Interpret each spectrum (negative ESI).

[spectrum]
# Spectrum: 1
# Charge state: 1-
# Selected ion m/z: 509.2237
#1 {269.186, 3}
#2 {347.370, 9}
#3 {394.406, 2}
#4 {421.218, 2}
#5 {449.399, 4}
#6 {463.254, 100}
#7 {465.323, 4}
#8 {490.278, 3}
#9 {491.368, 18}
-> Tentative composition C22H37O13-. This scan alone may not settle the call. Some main peaks are unassigned, so the spectrum may be mixed. RT = 44.2 min Energy setting: 35.

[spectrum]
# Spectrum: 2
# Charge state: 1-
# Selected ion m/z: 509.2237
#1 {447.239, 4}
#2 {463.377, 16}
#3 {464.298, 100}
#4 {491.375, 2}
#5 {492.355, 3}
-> Tentative composition C22H37O13-. This scan alone may not settle the call. Some main peaks are unassigned, so the spectrum may be mixed. RT = 44.3 min Energy setting: 35.

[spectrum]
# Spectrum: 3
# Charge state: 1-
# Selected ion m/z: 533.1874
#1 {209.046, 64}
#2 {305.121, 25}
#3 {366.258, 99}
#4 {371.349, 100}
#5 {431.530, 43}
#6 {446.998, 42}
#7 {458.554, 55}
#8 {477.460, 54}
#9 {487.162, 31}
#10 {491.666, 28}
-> Tentative composition C23H33O14-. Some main peaks are unassigned, so the spectrum may be mixed. RT = 44.1 min Energy setting: 35.

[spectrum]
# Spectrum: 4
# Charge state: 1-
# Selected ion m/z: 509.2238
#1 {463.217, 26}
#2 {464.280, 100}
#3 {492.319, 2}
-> Tentative composition C22H37O13-. Some main peaks are unassigned, so the spectrum may be mixed. RT = 44.3 min Energy setting: 35.

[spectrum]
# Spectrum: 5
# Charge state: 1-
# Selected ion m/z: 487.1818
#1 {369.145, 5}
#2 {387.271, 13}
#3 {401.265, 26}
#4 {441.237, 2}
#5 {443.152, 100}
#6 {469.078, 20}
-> Tentative composition C22H31O12-. RT = 44.3 min Energy setting: 35.

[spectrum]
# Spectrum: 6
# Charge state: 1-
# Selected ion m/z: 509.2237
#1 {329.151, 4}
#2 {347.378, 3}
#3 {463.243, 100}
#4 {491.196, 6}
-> Tentative composition C22H37O13-. This scan alone may not settle the call. Some main peaks are unassigned, so the spectrum may be mixed. RT = 44.2 min Energy setting: 35.

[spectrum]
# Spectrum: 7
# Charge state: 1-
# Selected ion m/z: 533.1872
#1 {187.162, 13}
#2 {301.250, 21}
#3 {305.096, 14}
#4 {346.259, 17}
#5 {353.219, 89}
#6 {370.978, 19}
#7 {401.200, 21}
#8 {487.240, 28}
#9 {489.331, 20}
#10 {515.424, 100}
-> Tentative composition C23H33O14-. This ion alone may not settle the call. Some main peaks are unassigned, so the spectrum may be mixed. RT = 44.1 min Energy setting: 35.

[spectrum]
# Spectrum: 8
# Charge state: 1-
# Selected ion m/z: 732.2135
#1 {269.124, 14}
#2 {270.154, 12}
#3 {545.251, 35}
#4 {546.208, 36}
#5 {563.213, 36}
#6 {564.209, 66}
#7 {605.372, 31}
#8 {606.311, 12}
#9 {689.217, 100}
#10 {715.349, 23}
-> Ranked ion formulas (unconfirmed): C42H33F3N3O4S-, score 0.23. RT = 44.3 min Energy setting: 35.

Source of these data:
Listed for the study as a whole: Petroselinum crispum, blank sample
Mass spectrometer: LTQ-FT (Thermo Fisher Scientific)
Sample metadata: treatment: cultivation shelf grown; cultivar: Paramount; organism: Petroselinum crispum; tissue: shoot
Study: LC-MS analysis of parsley
